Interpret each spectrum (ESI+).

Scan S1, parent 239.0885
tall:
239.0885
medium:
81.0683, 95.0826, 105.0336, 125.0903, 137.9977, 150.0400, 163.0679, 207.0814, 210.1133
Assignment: Tentative composition C10H16NaO5+. Another ion of the same compound would help confirm this. RT = 4.3 min

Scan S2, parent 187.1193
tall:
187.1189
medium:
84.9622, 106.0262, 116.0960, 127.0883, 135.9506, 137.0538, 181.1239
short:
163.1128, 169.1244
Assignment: Ion formula C10H16N2Na+; adduct and structure open. Another ion of the same compound would help confirm this. RT = 4.4 min

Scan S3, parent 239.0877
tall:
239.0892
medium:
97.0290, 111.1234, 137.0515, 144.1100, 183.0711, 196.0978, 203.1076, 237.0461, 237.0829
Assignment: Tentative composition C10H16NaO5+. Another ion of the same compound would help confirm this. Some main peaks are unassigned, so the spectrum may be mixed. RT = 4.4 min

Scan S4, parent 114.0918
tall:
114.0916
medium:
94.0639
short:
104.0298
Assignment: Tentative composition C6H12NO+. A better scan would help confirm this. RT = 4.4 min

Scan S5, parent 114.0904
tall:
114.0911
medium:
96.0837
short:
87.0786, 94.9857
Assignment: Tentative composition C6H12NO+. RT = 4.4 min

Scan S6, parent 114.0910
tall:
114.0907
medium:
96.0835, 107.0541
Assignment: Ion formula C6H12NO+; adduct and structure open. A better scan would help confirm this. RT = 4.4 min

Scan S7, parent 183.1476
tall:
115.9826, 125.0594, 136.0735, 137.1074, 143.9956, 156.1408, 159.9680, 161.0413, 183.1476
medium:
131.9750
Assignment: Tentative composition C10H19N2O+. A better scan would help confirm this. Some main peaks are unassigned, so the spectrum may be mixed. RT = 4.5 min

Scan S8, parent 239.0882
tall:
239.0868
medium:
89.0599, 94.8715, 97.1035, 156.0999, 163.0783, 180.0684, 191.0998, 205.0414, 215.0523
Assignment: Tentative composition C10H16NaO5+. Another ion of the same compound would help confirm this. Some main peaks are unassigned, so the spectrum may be mixed. RT = 4.5 min

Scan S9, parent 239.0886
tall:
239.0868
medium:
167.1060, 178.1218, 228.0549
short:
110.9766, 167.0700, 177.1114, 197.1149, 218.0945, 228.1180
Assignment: Tentative composition C10H16NaO5+. Another ion of the same compound would help confirm this. RT = 4.5 min

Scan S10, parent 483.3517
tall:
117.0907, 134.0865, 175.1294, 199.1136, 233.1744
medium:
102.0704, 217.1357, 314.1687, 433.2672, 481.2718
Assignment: Ion formula C24H51O9+; adduct and structure open. A better scan would help confirm this. Some main peaks are unassigned, so the spectrum may be mixed. RT = 4.6 min

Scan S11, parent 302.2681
tall:
266.2467 [C17H32NO+ (2 H2O lost)], 284.2556 [C17H34NO2+ (H2O lost)]
medium:
125.0975, 129.0173, 183.1703, 236.2380 [C16H30N+ (CH6O3 lost)], 248.2356 [C17H30N+ (3 H2O lost)], 267.2482, 285.2531, 302.2644
Assignment: Tentative composition C17H36NO3+. Confidence 0.83. RT = 4.7 min.
Structure candidates for C17H35NO3 [M+H]+, most likely first: 14% 2-dodecyl-5-(hydroxymethyl)pyrrolidine-3,4-diol, CCCCCCCCCCCCC1NC(CO)C(O)C1O | 7% 2-(hydroxymethyl)-6-undecylpiperidine-3,4-diol, CCCCCCCCCCCC1CC(O)C(O)C(CO)N1 | 6% 2-(1-hydroxytridecyl)pyrrolidine-3,4-diol, CCCCCCCCCCCCC(O)C1NCC(O)C1O | 73% not listed

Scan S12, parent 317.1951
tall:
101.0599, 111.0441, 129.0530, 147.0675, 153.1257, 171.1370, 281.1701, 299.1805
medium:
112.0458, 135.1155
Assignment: Tentative composition C16H29O6+. A better scan would help confirm this. Some main peaks are unassigned, so the spectrum may be mixed. RT = 4.7 min

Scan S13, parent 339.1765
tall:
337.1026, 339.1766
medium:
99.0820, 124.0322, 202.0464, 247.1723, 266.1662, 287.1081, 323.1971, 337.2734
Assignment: Ion formula C16H28NaO6+; adduct and structure open. Another ion of the same compound would help confirm this. Some main peaks are unassigned, so the spectrum may be mixed. RT = 4.7 min

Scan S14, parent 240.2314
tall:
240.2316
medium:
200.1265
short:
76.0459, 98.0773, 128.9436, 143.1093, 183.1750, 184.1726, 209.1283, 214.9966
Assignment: Tentative composition C15H30NO+. Possibly formed in the source. RT = 4.8 min

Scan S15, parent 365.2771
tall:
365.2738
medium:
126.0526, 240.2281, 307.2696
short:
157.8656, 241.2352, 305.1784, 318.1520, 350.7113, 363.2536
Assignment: Lauramidopropyl betaine, CCCCCCCCCCCC(=O)NCCC[N+](C)(C)CC(=O)[O-] or a close isomer (C19H38N2O3, [M+Na]+). RT = 4.8 min

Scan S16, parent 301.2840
tall:
240.2308 [C15H30NO+ (C2H7NO lost)], 301.2845 [C17H37N2O2+ precursor]
medium:
241.2353
Assignment: Likely lauramidopropyl dimethylamine oxide, CCCCCCCCCCCC(=O)NCCC[N+](C)(C)[O-] or a close isomer (C17H36N2O2, [M+H]+). Likely class: Fatty Acyls. Confidence 0.76. RT = 4.8 min.
Structure candidates for C17H36N2O2 [M+H]+, most likely first: 76% lauramidopropyl dimethylamine oxide, CCCCCCCCCCCC(=O)NCCC[N+](C)(C)[O-] | 24% not listed

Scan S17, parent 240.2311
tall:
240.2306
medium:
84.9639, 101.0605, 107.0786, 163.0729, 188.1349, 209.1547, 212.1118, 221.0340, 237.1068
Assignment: Tentative composition C15H30NO+. A better scan would help confirm this. Some main peaks are unassigned, so the spectrum may be mixed. RT = 4.8 min

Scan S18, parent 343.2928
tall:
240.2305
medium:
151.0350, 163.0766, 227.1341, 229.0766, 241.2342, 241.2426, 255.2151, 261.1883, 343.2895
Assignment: Ion formula C19H39N2O3+; adduct and structure open. A better scan would help confirm this. Some main peaks are unassigned, so the spectrum may be mixed. RT = 4.9 min

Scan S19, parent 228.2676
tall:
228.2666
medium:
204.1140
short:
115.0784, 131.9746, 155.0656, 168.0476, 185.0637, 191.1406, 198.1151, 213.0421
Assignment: Tentative composition C15H34N+. RT = 4.9 min

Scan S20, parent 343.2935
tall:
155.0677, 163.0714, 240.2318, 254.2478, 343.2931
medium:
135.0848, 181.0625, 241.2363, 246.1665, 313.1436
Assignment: Tentative composition C19H39N2O3+. Some main peaks are unassigned, so the spectrum may be mixed. RT = 5.0 min

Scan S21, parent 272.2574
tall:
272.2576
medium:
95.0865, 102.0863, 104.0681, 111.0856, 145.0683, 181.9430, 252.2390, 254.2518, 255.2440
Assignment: Ion formula C16H34NO2+; adduct and structure open. RT = 5.0 min

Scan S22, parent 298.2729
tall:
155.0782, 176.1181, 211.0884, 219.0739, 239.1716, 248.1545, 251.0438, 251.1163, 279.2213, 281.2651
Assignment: Tentative composition C18H36NO2+. Some main peaks are unassigned, so the spectrum may be mixed. RT = 5.0 min

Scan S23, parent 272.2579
tall:
254.2466 [C16H32NO+ (H2O lost)]
medium:
224.2353 [C15H30N+ (CH4O2 lost)], 236.2327, 255.2460
short:
125.0970, 151.1519, 206.0929, 212.1417, 255.2762, 263.0843
Assignment: Ion C16H34NO2+, likely [M+H]+ of C16H33NO2; structure open. Confidence 0.79. RT = 5.0 min

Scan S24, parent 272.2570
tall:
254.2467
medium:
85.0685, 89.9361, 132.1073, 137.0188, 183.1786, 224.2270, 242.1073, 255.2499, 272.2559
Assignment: Ion formula C16H34NO2+; adduct and structure open. Some main peaks are unassigned, so the spectrum may be mixed. RT = 5.1 min

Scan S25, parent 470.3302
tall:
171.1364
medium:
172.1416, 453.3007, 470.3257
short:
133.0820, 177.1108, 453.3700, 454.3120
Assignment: Tentative formulas, best first: C26H48NO4S+ (47% of fragment height). RT = 5.1 min

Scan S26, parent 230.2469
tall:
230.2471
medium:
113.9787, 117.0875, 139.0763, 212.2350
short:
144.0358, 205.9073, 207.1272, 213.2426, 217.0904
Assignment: Tentative composition C14H32NO+. RT = 5.2 min

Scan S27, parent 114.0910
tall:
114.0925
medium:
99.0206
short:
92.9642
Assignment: Ion formula C6H12NO+; adduct and structure open. A better scan would help confirm this. RT = 5.3 min

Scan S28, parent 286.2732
tall:
268.2632 [C17H34NO+ (H2O lost)]
medium:
238.2534 [C16H32N+ (CH4O2 lost)], 254.1445, 263.1474, 269.2654
short:
129.0521, 206.1537, 250.2489, 270.2642, 286.2753 [C17H36NO2+ precursor]
Assignment: Ion C17H36NO2+, likely [M+H]+ of C17H35NO2; structure open. Confidence 0.83. RT = 5.3 min

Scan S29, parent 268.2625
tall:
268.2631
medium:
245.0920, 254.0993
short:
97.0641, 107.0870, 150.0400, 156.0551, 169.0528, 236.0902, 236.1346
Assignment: Tentative composition C17H34NO+. A better scan would help confirm this. RT = 5.4 min

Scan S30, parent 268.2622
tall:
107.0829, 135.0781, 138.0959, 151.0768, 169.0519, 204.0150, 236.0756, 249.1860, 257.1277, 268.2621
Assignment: Tentative composition C17H34NO+. A better scan would help confirm this. Some main peaks are unassigned, so the spectrum may be mixed. RT = 5.4 min

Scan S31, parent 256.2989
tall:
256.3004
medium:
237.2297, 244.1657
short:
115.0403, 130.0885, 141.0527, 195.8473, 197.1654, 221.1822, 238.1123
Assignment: No confident match or formula. RT = 5.5 min

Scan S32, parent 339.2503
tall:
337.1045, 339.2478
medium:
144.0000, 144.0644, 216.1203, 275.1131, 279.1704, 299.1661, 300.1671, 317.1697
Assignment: Ion formula C18H36NaO4+; adduct and structure open. Another ion of the same compound would help confirm this. Some main peaks are unassigned, so the spectrum may be mixed. RT = 5.6 min

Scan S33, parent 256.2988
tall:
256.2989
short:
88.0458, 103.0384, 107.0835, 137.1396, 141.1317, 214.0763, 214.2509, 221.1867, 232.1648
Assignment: Tentative composition C17H38N+. RT = 5.8 min

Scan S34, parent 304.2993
tall:
304.3007 [C21H38N+ precursor]
medium:
91.0536 [C7H7+], 212.2365 [C14H30N+ (C7H8 lost)]
short:
92.0576, 95.0903, 199.1655, 200.1800, 213.2400, 218.0984, 300.2188
Assignment: Ion formula C21H38N+; adduct and structure open. Likely class: Benzene and substituted derivatives. A better scan would help confirm this. Confidence 0.96. RT = 5.8 min

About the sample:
Sample origin: Homo sapiens
Instrument: maXis
Method: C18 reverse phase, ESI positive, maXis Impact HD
Extract: ethanol-water (1:1)
Material: skin swab, ring finger
Clinical group: healthy
Title: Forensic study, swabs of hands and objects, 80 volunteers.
Tags: Forensic, Objects, Human habitat, Hands, Skin, Swab
Repository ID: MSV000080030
